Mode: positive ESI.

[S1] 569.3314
(357.2805,100) <C24H37O2+>
(358.2833,26)
(416.3174,22)
(285.1860,12) <C19H25O2+>
(215.1822,11)
(339.2693,9) <C24H35O+>
(229.1967,7) <C17H25+>
(422.8578,7)
(367.1489,7)
(201.1624,6)
(149.1314,6)
(243.2103,5) <C18H27+>
(335.1859,5) <C19H27O5+>
(391.1933,5)
Call: Tentatively CC(CCC(=O)O)C1CCC2C3C(O)CC4CC(OC5OC(C(=O)O)C(O)C(O)C5O)CCC4(C)C3CCC12C or a related isomer (C30H48O10, [M+H]+). This scan alone may not settle the call. (p = 0.60). RT = 5.3 min

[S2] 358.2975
(358.2975,100) <C20H40NO4+ precursor>
(85.0286,11) <C4H5O2+>
(188.1651,9) <C10H22NO2+>
(216.1978,8) <C12H26NO2+>
(161.1331,5) <C12H17+>
(144.1028,4) <C7H14NO2+>
(278.1766,4)
(149.0975,3) <C10H13O+>
(135.1190,3)
(147.0850,2)
(81.0695,2) <C6H9+>
(107.0868,2) <C8H11+>
(281.1730,2)
(157.1023,2) <C12H13+>
Call: Tentative composition C20H40NO4+. (p = 0.55). RT = 4.0 min

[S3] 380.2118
(153.1285,100) <C10H17O+>
(231.1440,78) <C12H23O2S+>
(135.1182,46) <C10H15+>
(259.0151,22)
(107.0864,17) <C8H11+>
(93.0692,15)
(111.1159,14)
(109.1017,13) <C8H13+>
(362.2025,12) <C17H32NO5S+>
(171.1420,12)
(111.0808,10) <C7H11O+>
(154.1328,9)
(79.0535,8) <C6H7+>
(261.1039,8)
Call: Tentative composition C17H34NO6S+. (p = 0.58). RT = 4.3 min

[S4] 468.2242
(292.1924,100) <C17H26NO3+>
(337.2540,21)
(86.0968,21) <C5H12N+>
(293.1863,17)
(412.2868,17)
(290.1737,13)
(295.1885,11)
(207.1010,9)
(289.1645,8) <C14H25O6+>
(319.2447,7)
(209.1338,7) <C16H17+>
(274.1801,7) <C17H24NO2+>
(203.0743,7)
(158.0826,7) <C7H12NO3+>
Call: Likely formula C23H33NO9 ([M+H]+, ion C23H34NO9+). (p = 0.83). RT = 4.0 min.
Possible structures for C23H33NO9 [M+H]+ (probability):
  COc1cc(CCCCC(=O)N2CCCCC2)ccc1OC1OC(C(=O)O)C(O)C(O)C1O (in silico) (0.21)
  none of these (0.79)

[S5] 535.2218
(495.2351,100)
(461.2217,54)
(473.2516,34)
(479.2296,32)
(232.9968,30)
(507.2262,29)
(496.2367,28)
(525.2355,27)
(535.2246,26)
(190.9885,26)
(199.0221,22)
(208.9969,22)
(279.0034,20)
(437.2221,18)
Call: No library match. No formula scored well. Mass differences fit CO to 507.2262, C2H2O3 to 461.2217. RT = 6.1 min

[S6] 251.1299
(209.1189,100) <C12H17O3+>
(153.0558,37) <C8H9O3+>
(139.0375,23)
(135.0464,22)
(210.1251,8)
(154.0609,6)
(137.0398,5)
Call: Likely formula C14H18O4 ([M+H]+, ion C14H19O4+). (p = 0.79). RT = 5.4 min

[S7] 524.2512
(285.1868,100) <C19H25O2+>
(331.1917,67) <C20H27O4+>
(267.1771,31) <C19H23O+>
(286.1887,26)
(332.1948,12)
(215.1073,12) <C14H15O2+>
(243.1369,12)
(303.1971,11) <C19H27O3+>
(268.1805,9)
(461.2155,8)
(225.1286,4) <C16H17O+>
(289.1461,4) <C17H21O4+>
(304.2023,4)
(250.9383,4)
Call: Likely formula C26H34O10 ([M+NH4]+, ion C26H38NO10+). (p = 0.87). RT = 5.1 min

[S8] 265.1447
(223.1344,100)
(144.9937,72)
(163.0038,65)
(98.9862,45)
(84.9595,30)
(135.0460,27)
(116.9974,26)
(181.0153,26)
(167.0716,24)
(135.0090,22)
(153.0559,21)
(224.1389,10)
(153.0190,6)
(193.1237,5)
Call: Tentative composition C15H21O4+. Some main peaks are unassigned, so the spectrum may be mixed. RT = 6.2 min

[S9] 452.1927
(276.1613,100) <C16H22NO3+>
(278.1761,31) <C16H24NO3+>
(277.1642,19)
(123.0450,5) <C7H7O2+>
(86.0970,5) <C5H12N+>
(279.1782,4)
(274.1456,3)
(107.0503,3)
(149.0615,3)
(141.0191,2)
(138.0924,2)
(112.0758,2)
(154.1234,2)
(221.1540,2)
Call: Likely formula C22H29NO9 ([M+H]+, ion C22H30NO9+). Likely class: Organooxygen compounds. (p = 0.73). RT = 3.8 min

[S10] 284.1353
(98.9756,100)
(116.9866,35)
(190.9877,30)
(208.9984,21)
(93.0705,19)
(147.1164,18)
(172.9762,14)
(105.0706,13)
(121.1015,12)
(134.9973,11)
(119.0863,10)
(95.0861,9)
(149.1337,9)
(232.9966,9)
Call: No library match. No formula scored well. By mass alone: 121.1015 C9H13+. RT = 6.1 min

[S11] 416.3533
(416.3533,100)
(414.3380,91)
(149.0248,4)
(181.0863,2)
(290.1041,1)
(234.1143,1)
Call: Tentative composition C27H46NO2+. RT = 4.1 min

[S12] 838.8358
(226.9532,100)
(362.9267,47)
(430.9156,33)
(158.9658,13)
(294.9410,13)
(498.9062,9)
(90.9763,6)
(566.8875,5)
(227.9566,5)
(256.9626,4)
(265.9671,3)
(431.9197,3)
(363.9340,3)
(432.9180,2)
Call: Reads as salt cluster ion (C9H8O17F12P2Na7+). (p = 0.76). RT = 11.7 min

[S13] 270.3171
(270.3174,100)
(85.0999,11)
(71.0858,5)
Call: Ion formula C18H40N+; adduct and structure open. RT = 7.5 min

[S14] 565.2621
(389.2310,100) <C21H34NaO5+>
(387.2158,52)
(565.2632,39) <C27H42NaO11+ precursor>
(390.2348,24)
(199.0226,23) <C6H8NaO6+>
(563.2466,20)
(388.2193,12)
(217.0343,7)
(405.2272,4)
(391.2378,4)
(377.2181,4)
(163.0016,2)
(386.2222,2)
(395.2285,2)
Call: Likely formula C27H42O11 ([M+Na]+, ion C27H42NaO11+). (p = 0.73). RT = 4.0 min.
Possible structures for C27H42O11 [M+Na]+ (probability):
  Cortolone-3-glucuronide, CC12CC(OC3OC(C(=O)O)C(O)C(O)C3O)CCC1CCC1C2C(=O)CC2(C)C1CCC2(O)C(O)CO (0.46)
  CC12CCC(O)CC1CCC1C2C(O)CC2(C)C1CCC2(O)C(=O)COC1OC(C(=O)O)C(O)C(O)C1O (0.06)
  CC12CCC(OC3OC(C(=O)O)C(O)C(O)C3O)CC1CCC1C2C(O)CC2(C)C1CCC2(O)C(=O)CO (0.04)
  none of these (0.44)

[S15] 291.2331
(98.9758,100)
(255.2122,73) <C19H27+>
(147.1177,46) <C11H15+>
(145.1020,43) <C11H13+>
(159.1185,40) <C12H15+>
(135.1182,39) <C10H15+>
(133.1030,38) <C10H13+>
(199.1509,38)
(116.9862,35)
(215.1812,33) <C16H23+>
(173.1340,32) <C13H17+>
(190.9897,31)
(232.9976,27)
(105.0694,27) <C8H9+>
Call: Ion formula C19H31O2+; adduct and structure open. (p = 0.99). RT = 4.8 min.
Possible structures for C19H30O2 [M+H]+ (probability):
  androst-5-en-3beta,17beta-diol, CC12CCC(O)CC1=CCC1C2CCC2(C)C(O)CCC12 (0.26)
  Androsterone, CC12CCC3C(CCC4CC(O)CCC43C)C1CCC2=O (0.07)
  3-Hydroxyandrostan-16-one, CC12CCC3C(CCC4CC(O)CCC43C)C1CC(=O)C2 (0.05)
  none of these (0.62)

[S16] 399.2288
(168.1031,100) <C9H14NO2+>
(107.0495,38) <C7H7O+>
(108.0813,19) <C7H10N+>
(274.1457,18) <C16H20NO3+>
(150.0924,17) <C9H12NO+>
(293.1863,14) <C16H25N2O3+>
(169.1071,11)
(155.1436,11) <C10H19O+>
(275.1762,11) <C16H23N2O2+>
(163.1493,8) <C12H19+>
(144.1019,5) <C7H14NO2+>
(137.1327,5) <C10H17+>
(126.0925,5) <C7H12NO+>
(95.0863,5) <C7H11+>
Call: Likely formula C23H30N2O4 ([M+H]+, ion C23H31N2O4+). (p = 0.83). RT = 4.5 min

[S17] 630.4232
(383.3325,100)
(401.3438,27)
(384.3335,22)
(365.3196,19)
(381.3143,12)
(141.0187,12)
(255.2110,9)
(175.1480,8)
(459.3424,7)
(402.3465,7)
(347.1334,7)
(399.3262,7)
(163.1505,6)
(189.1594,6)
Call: Likely formula C33H56O10 ([M+NH4]+, ion C33H60NO10+). Some main peaks are unassigned, so the spectrum may be mixed. RT = 5.3 min

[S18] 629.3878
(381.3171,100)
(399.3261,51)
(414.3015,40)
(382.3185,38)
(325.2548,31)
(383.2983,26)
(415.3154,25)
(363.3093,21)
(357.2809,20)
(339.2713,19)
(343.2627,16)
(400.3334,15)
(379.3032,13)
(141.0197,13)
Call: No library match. No formula scored well. RT = 4.9 min

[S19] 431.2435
(255.2119,100) <C19H27+>
(161.1339,30) <C12H17+>
(147.1179,30) <C11H15+>
(256.2159,22)
(159.1179,18) <C12H15+>
(431.2430,17) <C25H35O6+ precursor>
(145.1021,15) <C11H13+>
(173.1339,14) <C13H17+>
(133.1021,7) <C10H13+>
(135.1165,5) <C10H15+>
(199.1492,5) <C15H19+>
(213.1643,5) <C16H21+>
(162.1374,5)
(107.0862,5) <C8H11+>
Call: [M+H-2H2O]+ of C25H38O8; probably Androsterone glucuronide, CC12CCC3C(CCC4CC(OC5OC(C(=O)O)C(O)C(O)C5O)CCC43C)C1CCC2=O or a near isomer. (p = 0.82). RT = 4.8 min.
Possible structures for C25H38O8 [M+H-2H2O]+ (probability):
  Androsterone glucuronide, CC12CCC3C(CCC4CC(OC5OC(C(=O)O)C(O)C(O)C5O)CCC43C)C1CCC2=O (0.82)
  5alpha-dihydrotestosterone 17-O-(beta-glucuronate), CC12CCC(=O)CC1CCC1C2CCC2(C)C(OC3OC(C(=O)O)C(O)C(O)C3O)CCC12 (0.06)
  none of these (0.12)

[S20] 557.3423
(285.2593,100) <C21H33+>
(286.2619,25)
(141.0190,22) <C6H5O4+>
(175.1497,15) <C13H19+>
(142.9398,13)
(203.1797,12) <C15H23+>
(135.1183,11) <C10H15+>
(189.1653,11) <C14H21+>
(149.1329,11) <C11H17+>
(438.2957,7)
(161.1337,6) <C12H17+>
(215.1811,6) <C16H23+>
(163.1494,6) <C12H19+>
(159.0287,5) <C6H7O5+>
Call: Likely formula C28H45NO9 ([M+NH4]+, ion C28H49N2O9+). Likely class: Steroids and steroid derivatives. (p = 0.75). RT = 5.1 min.
Possible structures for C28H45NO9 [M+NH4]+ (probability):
  CC(OC1OC(C(=O)O)C(O)C(O)C1O)C1CCC2C3CCC4CC(OC(N)=O)CCC4(C)C3CCC12C (in silico) (0.07)
  CC(OC(N)=O)C1CCC2C3CCC4CC(OC5OC(C(=O)O)C(O)C(O)C5O)CCC4(C)C3CCC12C (in silico) (0.03)
  none of these (0.90)

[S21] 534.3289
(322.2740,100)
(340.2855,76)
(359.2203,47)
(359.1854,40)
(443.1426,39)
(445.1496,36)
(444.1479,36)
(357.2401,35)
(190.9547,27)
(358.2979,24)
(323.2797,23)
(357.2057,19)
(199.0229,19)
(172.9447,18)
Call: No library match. No formula scored well. Mass differences fit C6H8O6 to 358.2979. RT = 4.5 min

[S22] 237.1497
(135.0808,100) <C9H11O+>
(195.1405,57)
(234.9494,14)
(237.1483,13) <C14H21O3+ precursor>
(98.9775,12)
(163.0736,10)
(93.0698,9) <C7H9+>
(116.9866,8)
(107.0504,7) <C7H7O+>
(107.0872,7) <C8H11+>
(105.0737,7)
(121.0692,6)
(95.0861,6) <C7H11+>
(138.0639,6)
Call: Tentative composition C14H21O3+. Another ion of the same compound would help confirm this. (p = 0.64). RT = 4.6 min

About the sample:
Species: Homo sapiens
Acquired on: impact
Run details: method: C18 RP-UHPLC, positive mode, Bruker Maxis Impact; clinical group: type 1 diabetes; material: Urine
Study: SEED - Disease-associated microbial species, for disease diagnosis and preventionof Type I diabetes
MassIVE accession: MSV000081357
